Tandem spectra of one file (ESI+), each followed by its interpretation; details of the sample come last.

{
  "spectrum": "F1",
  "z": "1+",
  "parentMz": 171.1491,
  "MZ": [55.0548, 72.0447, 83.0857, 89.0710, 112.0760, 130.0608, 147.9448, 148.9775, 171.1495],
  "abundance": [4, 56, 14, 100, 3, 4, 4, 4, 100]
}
Ion C9H19N2O+, likely [M+H]+ of C9H18N2O; structure open. Observed at 543 s.
Structure candidates for C9H18N2O [M+H]+, most likely first: 3-Cyclohexyl-1,1-dimethylurea, CN(C)C(=O)NC1CCCCC1 (22%); not listed (78%)

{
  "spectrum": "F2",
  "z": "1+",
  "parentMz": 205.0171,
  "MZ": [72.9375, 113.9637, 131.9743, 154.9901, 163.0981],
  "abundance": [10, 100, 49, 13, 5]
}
Likely inorganic or metal-containing ion. Observed at 533 s.

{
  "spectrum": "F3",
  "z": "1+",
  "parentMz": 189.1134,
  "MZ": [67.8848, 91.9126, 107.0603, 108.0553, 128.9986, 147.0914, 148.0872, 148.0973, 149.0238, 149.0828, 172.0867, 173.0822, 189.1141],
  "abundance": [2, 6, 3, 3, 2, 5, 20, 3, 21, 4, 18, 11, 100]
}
The ion is C10H13N4+. Observed at 541 s.

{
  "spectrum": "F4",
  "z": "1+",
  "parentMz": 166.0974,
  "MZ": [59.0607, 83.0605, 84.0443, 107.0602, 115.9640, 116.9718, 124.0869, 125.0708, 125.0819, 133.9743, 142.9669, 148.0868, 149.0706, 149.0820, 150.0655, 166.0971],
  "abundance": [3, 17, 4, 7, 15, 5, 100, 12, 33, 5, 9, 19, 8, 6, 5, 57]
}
Ion C8H12N3O+, likely [M+H]+ of C8H11N3O; structure open. Observed at 535 s.
Structure candidates for C8H11N3O [M+H]+, most likely first: N-(2,5-dimethylpyrimidin-4-yl)acetamide, CC(=O)Nc1nc(C)ncc1C (in silico) (9%); CC(=O)Nc1cnc(C)nc1C (in silico) (4%); CC(=O)Nc1nc(C)cnc1C (in silico) (4%); not listed (83%)

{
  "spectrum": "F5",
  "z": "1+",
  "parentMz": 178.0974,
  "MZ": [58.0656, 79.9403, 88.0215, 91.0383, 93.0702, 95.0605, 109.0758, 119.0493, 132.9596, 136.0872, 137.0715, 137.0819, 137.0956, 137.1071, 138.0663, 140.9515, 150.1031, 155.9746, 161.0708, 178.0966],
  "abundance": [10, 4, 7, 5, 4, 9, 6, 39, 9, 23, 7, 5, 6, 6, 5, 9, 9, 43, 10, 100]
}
Ion C9H12N3O+, likely [M+H]+ of C9H11N3O; structure open. This scan alone may not settle the call. Observed at 533 s.

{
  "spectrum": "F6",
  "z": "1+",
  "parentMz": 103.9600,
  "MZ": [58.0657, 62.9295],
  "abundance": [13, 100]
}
Likely inorganic or metal-containing ion. This scan alone may not settle the call. Observed at 545 s.

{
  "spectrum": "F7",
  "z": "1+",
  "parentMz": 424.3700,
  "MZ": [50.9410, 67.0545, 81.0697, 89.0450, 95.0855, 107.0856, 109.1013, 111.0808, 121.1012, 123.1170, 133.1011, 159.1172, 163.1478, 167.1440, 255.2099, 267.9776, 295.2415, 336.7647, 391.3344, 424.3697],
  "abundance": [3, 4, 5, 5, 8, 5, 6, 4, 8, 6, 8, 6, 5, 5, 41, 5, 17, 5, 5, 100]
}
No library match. Formula: undetermined. Fragments with one fitting formula: 163.1478 C12H19+, 159.1172 C12H15+, 133.1011 C10H13+, 123.1170 C9H15+, 121.1012 C9H13+, 109.1013 C8H13+, 107.0856 C8H11+, 95.0855 C7H11+. Observed at 535 s.

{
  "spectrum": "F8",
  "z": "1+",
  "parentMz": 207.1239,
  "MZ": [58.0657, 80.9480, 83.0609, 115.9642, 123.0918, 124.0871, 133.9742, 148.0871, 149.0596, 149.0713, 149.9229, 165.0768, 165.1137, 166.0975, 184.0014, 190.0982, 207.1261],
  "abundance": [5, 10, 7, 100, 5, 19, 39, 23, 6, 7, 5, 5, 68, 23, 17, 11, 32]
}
The ion is C10H15N4O+. Observed at 544 s.

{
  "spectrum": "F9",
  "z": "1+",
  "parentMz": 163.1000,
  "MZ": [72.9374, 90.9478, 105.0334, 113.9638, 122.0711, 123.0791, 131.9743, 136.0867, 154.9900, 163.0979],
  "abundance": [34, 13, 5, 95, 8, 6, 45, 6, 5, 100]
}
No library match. Formula: undetermined. Observed at 546 s.

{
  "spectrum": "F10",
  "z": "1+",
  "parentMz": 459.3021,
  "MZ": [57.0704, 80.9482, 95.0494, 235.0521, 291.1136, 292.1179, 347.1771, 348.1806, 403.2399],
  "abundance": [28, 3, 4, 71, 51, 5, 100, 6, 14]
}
Ion C28H44O3P+, likely [M+H]+ of C28H43O3P; structure open. Class: Benzene and substituted derivatives. Observed at 546 s.
Structure candidates for C28H43O3P [M+H]+, most likely first: bis(2,4-ditert-butylphenyl) hydrogen phosphite, CC(C)(C)c1ccc(OP(O)Oc2ccc(C(C)(C)C)cc2C(C)(C)C)c(C(C)(C)C)c1 (49%); bis(3,5-ditert-butylphenyl) hydrogen phosphite, CC(C)(C)c1cc(OP(O)Oc2cc(C(C)(C)C)cc(C(C)(C)C)c2)cc(C(C)(C)C)c1 (3%); bis(3,4-ditert-butylphenyl) hydrogen phosphite, CC(C)(C)c1ccc(OP(O)Oc2ccc(C(C)(C)C)c(C(C)(C)C)c2)cc1C(C)(C)C (3%); not listed (45%)

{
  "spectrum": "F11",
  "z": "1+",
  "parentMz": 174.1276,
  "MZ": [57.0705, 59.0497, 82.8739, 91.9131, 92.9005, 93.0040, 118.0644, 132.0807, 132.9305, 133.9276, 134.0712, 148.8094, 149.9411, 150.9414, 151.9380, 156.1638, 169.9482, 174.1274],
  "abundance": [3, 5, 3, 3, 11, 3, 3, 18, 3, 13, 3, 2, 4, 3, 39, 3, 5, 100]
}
The ion is C12H16N+. This scan alone may not settle the call. Observed at 535 s.

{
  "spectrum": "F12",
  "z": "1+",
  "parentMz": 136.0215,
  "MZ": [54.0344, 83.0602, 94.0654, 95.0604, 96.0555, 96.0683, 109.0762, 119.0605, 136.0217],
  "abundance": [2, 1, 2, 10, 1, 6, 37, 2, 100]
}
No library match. Formula: undetermined. Observed at 543 s.

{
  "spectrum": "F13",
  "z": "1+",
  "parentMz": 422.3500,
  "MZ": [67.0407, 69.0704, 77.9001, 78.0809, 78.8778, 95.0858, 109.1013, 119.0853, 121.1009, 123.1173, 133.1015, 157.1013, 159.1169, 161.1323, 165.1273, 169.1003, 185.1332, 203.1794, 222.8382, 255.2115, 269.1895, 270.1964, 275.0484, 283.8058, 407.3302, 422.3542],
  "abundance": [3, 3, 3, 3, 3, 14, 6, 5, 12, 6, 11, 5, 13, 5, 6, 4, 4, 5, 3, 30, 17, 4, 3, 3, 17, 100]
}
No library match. Formula: undetermined. Fragments with one fitting formula: 165.1273 C11H17O+, 159.1169 C12H15+, 157.1013 C12H13+, 133.1015 C10H13+, 123.1173 C9H15+, 121.1009 C9H13+, 109.1013 C8H13+, 95.0858 C7H11+. Observed at 544 s.

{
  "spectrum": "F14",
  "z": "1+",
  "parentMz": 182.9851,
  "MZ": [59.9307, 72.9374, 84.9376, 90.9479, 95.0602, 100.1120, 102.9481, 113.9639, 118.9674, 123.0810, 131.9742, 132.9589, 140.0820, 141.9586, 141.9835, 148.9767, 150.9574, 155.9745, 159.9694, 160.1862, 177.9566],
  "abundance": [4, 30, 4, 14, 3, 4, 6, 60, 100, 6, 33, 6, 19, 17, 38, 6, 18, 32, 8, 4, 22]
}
Likely inorganic or metal-containing ion. Observed at 540 s.

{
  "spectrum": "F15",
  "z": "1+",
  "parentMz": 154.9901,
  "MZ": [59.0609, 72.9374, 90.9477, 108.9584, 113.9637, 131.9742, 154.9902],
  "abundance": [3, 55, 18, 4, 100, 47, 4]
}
Likely inorganic or metal-containing ion. Observed at 536 s.

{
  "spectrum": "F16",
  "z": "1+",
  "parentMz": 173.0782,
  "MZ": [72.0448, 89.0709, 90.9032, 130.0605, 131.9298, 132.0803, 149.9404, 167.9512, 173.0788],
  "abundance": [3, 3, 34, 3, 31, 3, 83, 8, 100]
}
Likely inorganic or metal-containing ion. Observed at 543 s.

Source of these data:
Organism or sample type: Homo sapiens
Acquired on: Q Exactive
This injection: extract: 80% methanol; time: waking; material: saliva
Title: SEED - Saliva Dataset
